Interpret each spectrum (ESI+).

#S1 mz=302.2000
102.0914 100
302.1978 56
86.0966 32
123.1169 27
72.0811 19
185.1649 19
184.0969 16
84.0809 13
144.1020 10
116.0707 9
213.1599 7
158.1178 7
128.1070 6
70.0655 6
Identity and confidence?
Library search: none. No formula scored well. Low-mass fragments fit 123.1169 C9H15+, 86.0966 C5H12N+, 84.0809 C5H10N+, 72.0811 C4H10N+, 70.0655 C4H8N+. Observed at 67 s.

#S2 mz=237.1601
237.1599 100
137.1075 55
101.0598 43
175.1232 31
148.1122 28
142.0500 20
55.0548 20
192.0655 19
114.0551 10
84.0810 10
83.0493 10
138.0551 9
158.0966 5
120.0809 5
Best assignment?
Best ion formula, uncertain: C13H21N2O2+. Observed at 67 s.
Assigned peaks: 55.0548 C4H7+ loss of C9H14N2O2 | 83.0493 C5H7O+ loss of C8H14N2O | 84.0810 C5H10N+ loss of C8H11NO2 | 101.0598 C5H9O2+ loss of C8H12N2 | 114.0551 C5H8NO2+ loss of C8H13N | 120.0809 C8H10N+ loss of C5H11NO2 | 137.1075 C8H13N2+ loss of C5H8O2 | 138.0551 C7H8NO2+ loss of C6H13N | 148.1122 C10H14N+ loss of C3H7NO2 | 158.0966 C11H12N+ loss of C2H9NO2 | 175.1232 C11H15N2+ loss of C2H6O2 | 237.1599 precursor

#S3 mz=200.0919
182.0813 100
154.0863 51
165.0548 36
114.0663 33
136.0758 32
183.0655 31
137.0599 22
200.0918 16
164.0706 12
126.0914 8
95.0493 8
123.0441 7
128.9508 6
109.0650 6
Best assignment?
Composition C9H14NO4+; not identified further. This scan alone may not settle the call. Observed at 68 s.
Assigned peaks: 95.0493 C6H7O+ loss of C3H7NO3 | 109.0650 C7H9O+ loss of C2H5NO3 | 123.0441 C7H7O2+ loss of C2H7NO2 | 126.0914 C7H12NO+ loss of C2H2O3 | 136.0758 C8H10NO+ loss of CH2O2 + H2O | 137.0599 C8H9O2+ loss of CH5NO2 | 154.0863 C8H12NO2+ loss of CH2O2 | 164.0706 C9H10NO2+ loss of 2 H2O | 165.0548 C9H9O3+ loss of H2O + NH3 | 182.0813 C9H12NO3+ loss of H2O | 183.0655 C9H11O4+ loss of NH3 | 200.0918 precursor

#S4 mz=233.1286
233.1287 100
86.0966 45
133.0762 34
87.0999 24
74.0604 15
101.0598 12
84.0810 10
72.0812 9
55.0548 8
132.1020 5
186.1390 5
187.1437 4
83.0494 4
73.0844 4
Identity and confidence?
Best ion formula, uncertain: C13H17N2O2+. Observed at 69 s.
Assigned peaks: 55.0548 C4H7+ loss of C9H10N2O2 | 72.0812 C4H10N+ loss of C9H7NO2 | 74.0604 C3H8NO+ loss of C10H9NO | 83.0494 C5H7O+ loss of C8H10N2O | 84.0810 C5H10N+ loss of C8H7NO2 | 86.0966 C5H12N+ loss of C8H5NO2 | 101.0598 C5H9O2+ loss of C8H8N2 | 133.0762 C8H9N2+ loss of C5H8O2 | 233.1287 precursor

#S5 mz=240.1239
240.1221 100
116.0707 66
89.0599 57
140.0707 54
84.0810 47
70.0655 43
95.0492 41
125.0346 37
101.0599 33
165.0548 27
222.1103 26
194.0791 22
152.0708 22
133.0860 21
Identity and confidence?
Best ion formula, uncertain: C12H18NO4+. Observed at 70 s.
Assigned peaks: 70.0655 C4H8N+ loss of C8H10O4 | 84.0810 C5H10N+ loss of C7H8O4 | 89.0599 C4H9O2+ loss of C8H9NO2 | 95.0492 C6H7O+ loss of C6H11NO3 | 101.0599 C5H9O2+ loss of C7H9NO2 | 116.0707 C5H10NO2+ loss of C7H8O2 | 140.0707 C7H10NO2+ loss of C5H8O2 | 152.0708 C8H10NO2+ loss of C4H8O2 | 165.0548 C9H9O3+ loss of C3H9NO | 240.1221 precursor

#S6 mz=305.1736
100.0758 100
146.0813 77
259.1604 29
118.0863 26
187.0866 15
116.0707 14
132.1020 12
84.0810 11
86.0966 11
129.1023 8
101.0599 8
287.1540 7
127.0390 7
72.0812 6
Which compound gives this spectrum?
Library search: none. No formula scored well. Low-mass fragments fit 118.0863 C5H12NO2+, 116.0707 C5H10NO2+, 86.0966 C5H12N+, 84.0810 C5H10N+, 72.0812 C4H10N+. Observed at 72 s.

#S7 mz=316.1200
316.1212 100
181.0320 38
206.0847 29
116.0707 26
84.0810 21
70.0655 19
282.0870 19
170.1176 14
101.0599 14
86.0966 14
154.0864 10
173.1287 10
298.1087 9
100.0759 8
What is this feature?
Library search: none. Ranked ion formulas (unconfirmed): C14H22NO5S+ 0.09. Mass differences fit H2O to 298.1087. Low-mass fragments fit 116.0707 C5H10NO2+, 86.0966 C5H12N+, 84.0810 C5H10N+, 70.0655 C4H8N+. Observed at 76 s.

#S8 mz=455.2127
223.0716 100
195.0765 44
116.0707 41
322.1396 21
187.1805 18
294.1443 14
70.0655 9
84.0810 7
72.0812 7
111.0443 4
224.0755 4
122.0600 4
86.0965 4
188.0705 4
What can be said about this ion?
Best ion formula, uncertain: C20H31N4O8+. This spectrum alone may not be enough to confirm it. Observed at 77 s.
Assigned peaks: 70.0655 C4H8N+ | 72.0812 C4H10N+ | 84.0810 C5H10N+ | 111.0443 C6H7O2+ | 116.0707 C5H10NO2+ | 187.1805 C10H23N2O+ | 195.0765 C9H11N2O3+ | 223.0716 C10H11N2O4+ | 294.1443 C14H20N3O4+ loss of C6H11NO4 | 322.1396 C15H20N3O5+ loss of C5H11NO3

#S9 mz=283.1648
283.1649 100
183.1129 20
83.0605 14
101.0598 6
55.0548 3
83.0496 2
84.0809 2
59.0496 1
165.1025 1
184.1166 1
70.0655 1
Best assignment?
Best ion formula, uncertain: C14H23N2O4+. Observed at 79 s.
Assigned peaks: 55.0548 C4H7+ | 83.0496 C5H7O+ | 83.0605 C4H7N2+ | 84.0809 C5H10N+ loss of C9H13NO4 | 101.0598 C5H9O2+ loss of C9H14N2O2 | 183.1129 C9H15N2O2+ loss of C5H8O2 | 283.1649 precursor
Possible structures for C14H23N2O4 [M]+ (probability): Cc1n(CCCCC(=O)O)cc[n+]1CCCCC(=O)O (in silico), p=0.16 | other, p=0.84

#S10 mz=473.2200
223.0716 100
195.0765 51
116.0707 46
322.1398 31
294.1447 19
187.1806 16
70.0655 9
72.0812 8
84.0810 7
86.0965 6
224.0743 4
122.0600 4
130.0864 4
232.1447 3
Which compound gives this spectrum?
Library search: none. No formula scored well. Low-mass fragments fit 116.0707 C5H10NO2+, 86.0965 C5H12N+, 84.0810 C5H10N+, 72.0812 C4H10N+, 70.0655 C4H8N+. Observed at 79 s.

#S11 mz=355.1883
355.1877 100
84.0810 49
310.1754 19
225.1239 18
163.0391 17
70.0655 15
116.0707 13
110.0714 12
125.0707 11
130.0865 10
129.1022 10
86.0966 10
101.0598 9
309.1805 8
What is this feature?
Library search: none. No formula scored well. Low-mass fragments fit 116.0707 C5H10NO2+, 86.0966 C5H12N+, 84.0810 C5H10N+, 70.0655 C4H8N+. Observed at 81 s.

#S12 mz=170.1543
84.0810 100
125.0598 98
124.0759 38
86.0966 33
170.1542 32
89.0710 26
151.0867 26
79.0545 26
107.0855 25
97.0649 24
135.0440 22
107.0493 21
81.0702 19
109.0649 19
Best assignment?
Likely formula C10H19NO ([M+H]+, ion C10H20NO+). Observed at 82 s.

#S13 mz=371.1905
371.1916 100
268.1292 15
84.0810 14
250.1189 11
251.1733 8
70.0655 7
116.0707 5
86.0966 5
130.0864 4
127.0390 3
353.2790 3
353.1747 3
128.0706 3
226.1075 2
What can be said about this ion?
Best ion formula, uncertain: C16H27N4O6+. This spectrum alone may not be enough to confirm it. Observed at 82 s.
Assigned peaks: 70.0655 C4H8N+ | 84.0810 C5H10N+ | 86.0966 C5H12N+ | 116.0707 C5H10NO2+ | 127.0390 C6H7O3+ | 128.0706 C6H10NO2+ | 130.0864 C6H12NO2+ | 226.1075 C11H16NO4+ loss of C5H11N3O2 | 250.1189 C12H16N3O3+ loss of C4H11NO3 | 268.1292 C12H18N3O4+ loss of C4H9NO2 | 371.1916 precursor

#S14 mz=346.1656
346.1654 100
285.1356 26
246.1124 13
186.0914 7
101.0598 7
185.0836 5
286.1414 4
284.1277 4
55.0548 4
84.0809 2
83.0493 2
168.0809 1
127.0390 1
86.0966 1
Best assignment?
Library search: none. Ranked ion formulas (unconfirmed): C19H24NO5+ 0.73. Under C19H24NO5+: fragment formulas: 284.1277 C17H18NO3+, 246.1124 C14H16NO3+, 186.0914 C12H12NO+, 168.0809 C12H10N+, 127.0390 C6H7O3+, 101.0598 C5H9O2+, 86.0966 C5H12N+, 84.0809 C5H10N+, 83.0493 C5H7O+, 55.0548 C4H7+. Observed at 83 s.

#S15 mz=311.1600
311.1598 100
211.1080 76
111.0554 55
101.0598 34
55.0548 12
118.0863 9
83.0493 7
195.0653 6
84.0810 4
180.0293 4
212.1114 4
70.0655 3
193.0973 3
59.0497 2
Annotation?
Best ion formula, uncertain: C15H23N2O5+. This scan alone may not settle the call. Observed at 85 s.
Assigned peaks: 55.0548 C4H7+ | 83.0493 C5H7O+ | 84.0810 C5H10N+ | 101.0598 C5H9O2+ | 111.0554 C5H7N2O+ | 118.0863 C5H12NO2+ loss of C10H11NO3 | 180.0293 C8H6NO4+ loss of C7H17NO | 195.0653 C10H11O4+ loss of C5H12N2O | 211.1080 C10H15N2O3+ loss of C5H8O2 | 311.1598 precursor

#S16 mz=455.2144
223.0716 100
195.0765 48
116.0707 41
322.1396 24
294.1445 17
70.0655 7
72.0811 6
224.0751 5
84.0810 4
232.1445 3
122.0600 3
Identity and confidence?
Best ion formula, uncertain: C20H31N4O8+. This spectrum alone may not be enough to confirm it. Observed at 87 s.
Assigned peaks: 70.0655 C4H8N+ | 72.0811 C4H10N+ | 116.0707 C5H10NO2+ | 195.0765 C9H11N2O3+ | 223.0716 C10H11N2O4+ | 294.1445 C14H20N3O4+ loss of C6H11NO4 | 322.1396 C15H20N3O5+ loss of C5H11NO3

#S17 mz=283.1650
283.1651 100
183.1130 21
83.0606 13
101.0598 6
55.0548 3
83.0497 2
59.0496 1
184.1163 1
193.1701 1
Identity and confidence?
Best ion formula, uncertain: C14H23N2O4+. Observed at 89 s.
Assigned peaks: 55.0548 C4H7+ | 83.0497 C5H7O+ | 83.0606 C4H7N2+ | 101.0598 C5H9O2+ loss of C9H14N2O2 | 183.1130 C9H15N2O2+ loss of C5H8O2 | 283.1651 precursor
Possible structures for C14H23N2O4 [M]+ (probability): Cc1n(CCCCC(=O)O)cc[n+]1CCCCC(=O)O (in silico), p=0.16 | other, p=0.84

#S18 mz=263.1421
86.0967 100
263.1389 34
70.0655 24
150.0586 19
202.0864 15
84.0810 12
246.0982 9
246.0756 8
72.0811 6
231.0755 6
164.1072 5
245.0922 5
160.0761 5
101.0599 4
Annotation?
Likely Leu-met, CSCCC(NC(=O)C(N)CC(C)C)C(=O)O or a close isomer (C11H22N2O3S, [M+H]+). Observed at 92 s.
Assigned peaks: 70.0655 C4H8N+ loss of C7H15NO3S | 72.0811 C4H10N+ loss of C7H13NO3S | 84.0810 C5H10N+ loss of C6H13NO3S | 86.0967 C5H12N+ loss of C6H11NO3S | 101.0599 C5H9O2+ loss of C6H14N2OS | 150.0586 C5H12NO2S+ loss of C6H11NO | 164.1072 C10H14NO+ loss of CH9NO2S
Possible structures for C11H22N2O3S [M+H]+ (probability): Leu-met, CSCCC(NC(=O)C(N)CC(C)C)C(=O)O, p=0.28 | H-Ile-Met-OH, CCC(C)C(N)C(=O)NC(CCSC)C(=O)O, p=0.06 | other, p=0.66

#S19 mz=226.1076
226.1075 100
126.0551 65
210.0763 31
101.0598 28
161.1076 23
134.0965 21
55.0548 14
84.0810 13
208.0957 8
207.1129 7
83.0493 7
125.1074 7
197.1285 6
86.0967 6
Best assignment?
Likely formula C11H15NO4 ([M+H]+, ion C11H16NO4+). Observed at 95 s.
Assigned peaks: 55.0548 C4H7+ loss of C7H9NO4 | 83.0493 C5H7O+ loss of C6H9NO3 | 84.0810 C5H10N+ loss of C6H6O4 | 86.0967 C5H12N+ loss of C6H4O4 | 101.0598 C5H9O2+ loss of C6H7NO2 | 126.0551 C6H8NO2+ loss of C5H8O2 | 134.0965 C9H12N+ loss of C2H4O4 | 208.0957 C11H14NO3+ loss of H2O | 210.0763 C10H12NO4+ loss of CH4 | 226.1075 precursor
Possible structures for C11H15NO4 [M+H]+ (probability): 5-(3-hydroxy-2-methyl-4-oxo-1-pyridinyl)pentanoic acid, Cc1c(O)c(=O)ccn1CCCCC(=O)O, p=0.15 | other, p=0.85

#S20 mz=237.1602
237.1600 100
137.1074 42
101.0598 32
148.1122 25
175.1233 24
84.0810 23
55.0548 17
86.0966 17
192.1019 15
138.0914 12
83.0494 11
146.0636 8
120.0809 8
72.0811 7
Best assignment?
Best ion formula, uncertain: C13H21N2O2+. Observed at 95 s.
Assigned peaks: 55.0548 C4H7+ loss of C9H14N2O2 | 72.0811 C4H10N+ loss of C9H11NO2 | 83.0494 C5H7O+ loss of C8H14N2O | 84.0810 C5H10N+ loss of C8H11NO2 | 86.0966 C5H12N+ loss of C8H9NO2 | 101.0598 C5H9O2+ loss of C8H12N2 | 120.0809 C8H10N+ loss of C5H11NO2 | 137.1074 C8H13N2+ loss of C5H8O2 | 138.0914 C8H12NO+ loss of C5H9NO | 148.1122 C10H14N+ loss of C3H7NO2 | 175.1233 C11H15N2+ loss of C2H6O2 | 192.1019 C11H14NO2+ loss of C2H7N | 237.1600 precursor

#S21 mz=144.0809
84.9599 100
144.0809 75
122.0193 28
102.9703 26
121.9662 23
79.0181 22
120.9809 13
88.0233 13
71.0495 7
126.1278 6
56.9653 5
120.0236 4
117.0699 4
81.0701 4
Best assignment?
Best ion formula, uncertain: C10H10N+. This scan alone may not settle the call. Some main peaks are unassigned, so the spectrum may be mixed. Observed at 98 s.

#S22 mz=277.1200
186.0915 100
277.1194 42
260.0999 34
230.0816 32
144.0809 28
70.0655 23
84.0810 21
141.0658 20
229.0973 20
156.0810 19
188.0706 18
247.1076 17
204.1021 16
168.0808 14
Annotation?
Likely formula C14H16N2O4 ([M+H]+, ion C14H17N2O4+). Observed at 103 s.
Assigned peaks: 70.0655 C4H8N+ | 84.0810 C5H10N+ loss of C9H7NO4 | 141.0658 C6H9N2O2+ loss of C8H8O2 | 144.0809 C10H10N+ loss of C4H7NO4 | 156.0810 C11H10N+ loss of C3H7NO4 | 168.0808 C12H10N+ loss of C2H7NO4 | 186.0915 C12H12NO+ loss of C2H5NO3 | 188.0706 C11H10NO2+ loss of C3H7NO2 | 204.1021 C12H14NO2+ loss of C2H3NO2 | 229.0973 C13H13N2O2+ loss of CH4O2 | 230.0816 C13H12NO3+ loss of CH5NO | 247.1076 C13H15N2O3+ loss of CH2O | 277.1194 precursor

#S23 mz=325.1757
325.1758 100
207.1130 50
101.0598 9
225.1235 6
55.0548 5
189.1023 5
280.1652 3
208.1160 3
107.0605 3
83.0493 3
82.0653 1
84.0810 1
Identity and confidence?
Best ion formula, uncertain: C16H25N2O5+. This scan alone may not settle the call. Observed at 110 s.
Assigned peaks: 55.0548 C4H7+ | 83.0493 C5H7O+ | 101.0598 C5H9O2+ | 107.0605 C6H7N2+ | 189.1023 C11H13N2O+ loss of C5H12O4 | 207.1130 C11H15N2O2+ loss of C5H10O3 | 225.1235 C11H17N2O3+ loss of C5H8O2 | 325.1758 precursor

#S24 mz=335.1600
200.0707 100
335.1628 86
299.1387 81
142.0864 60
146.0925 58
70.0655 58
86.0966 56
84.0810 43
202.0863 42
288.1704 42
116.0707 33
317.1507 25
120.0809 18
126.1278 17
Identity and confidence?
Best ion formula, uncertain: C17H23N2O5+. Observed at 112 s.
Assigned peaks: 70.0655 C4H8N+ | 84.0810 C5H10N+ | 86.0966 C5H12N+ | 116.0707 C5H10NO2+ | 120.0809 C8H10N+ | 126.1278 C8H16N+ | 142.0864 C7H12NO2+ loss of C10H11NO3 | 200.0707 C12H10NO2+ loss of C5H13NO3 | 202.0863 C12H12NO2+ loss of C5H11NO3 | 299.1387 C17H19N2O3+ loss of 2 H2O | 317.1507 C17H21N2O4+ loss of H2O | 335.1628 precursor

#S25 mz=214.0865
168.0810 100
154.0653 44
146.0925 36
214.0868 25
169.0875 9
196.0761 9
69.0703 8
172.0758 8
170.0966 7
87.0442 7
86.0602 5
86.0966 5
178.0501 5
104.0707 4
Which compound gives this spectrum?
Composition C13H12NO2+; not identified further. This scan alone may not settle the call. Observed at 115 s.
Assigned peaks: 87.0442 C4H7O2+ loss of C9H5N | 154.0653 C11H8N+ loss of C2H4O2 | 168.0810 C12H10N+ loss of CH2O2 | 170.0966 C12H12N+ loss of CO2 | 172.0758 C11H10NO+ loss of C2H2O | 196.0761 C13H10NO+ loss of H2O | 214.0868 precursor

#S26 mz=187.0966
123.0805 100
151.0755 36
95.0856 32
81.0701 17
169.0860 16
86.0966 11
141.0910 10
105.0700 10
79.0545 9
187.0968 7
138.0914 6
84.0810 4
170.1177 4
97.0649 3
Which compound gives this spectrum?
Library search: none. No formula scored well. Mass differences fit H2O to 169.0860, 2 H2O to 151.0755, CH2O2 to 141.0910, CH2O2 + H2O to 123.0805. Low-mass fragments fit 95.0856 C7H11+, 81.0701 C6H9+, 79.0545 C6H7+. Observed at 118 s.

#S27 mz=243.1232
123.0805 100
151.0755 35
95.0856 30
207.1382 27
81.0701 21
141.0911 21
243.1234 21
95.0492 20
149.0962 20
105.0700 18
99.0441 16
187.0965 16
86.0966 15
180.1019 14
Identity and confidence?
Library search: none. No formula scored well. Mass differences fit C6H10O5 to 81.0701. Low-mass fragments fit 105.0700 C8H9+, 95.0856 C7H11+, 86.0966 C5H12N+, 81.0701 C6H9+. Observed at 127 s.

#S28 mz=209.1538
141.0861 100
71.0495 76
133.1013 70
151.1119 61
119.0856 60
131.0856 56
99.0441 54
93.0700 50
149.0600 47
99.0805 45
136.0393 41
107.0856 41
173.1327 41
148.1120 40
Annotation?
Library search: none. No formula scored well. Mass differences fit 2 H2O to 173.1327. Low-mass fragments fit 148.1120 C10H14N+, 119.0856 C9H11+, 107.0856 C8H11+, 93.0700 C7H9+, 71.0495 C4H7O+. Observed at 131 s.

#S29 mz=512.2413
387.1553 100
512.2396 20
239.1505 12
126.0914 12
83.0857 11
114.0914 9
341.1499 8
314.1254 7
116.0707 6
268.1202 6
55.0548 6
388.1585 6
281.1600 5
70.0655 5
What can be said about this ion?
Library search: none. No formula scored well. Low-mass fragments fit 116.0707 C5H10NO2+, 83.0857 C6H11+, 70.0655 C4H8N+, 55.0548 C4H7+. Observed at 132 s.

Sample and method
MS platform: Q Exactive
Run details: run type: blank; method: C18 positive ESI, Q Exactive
Title: Amerindians UrbanizationGradient
Tags: feces, urine, skin, urban
Accession: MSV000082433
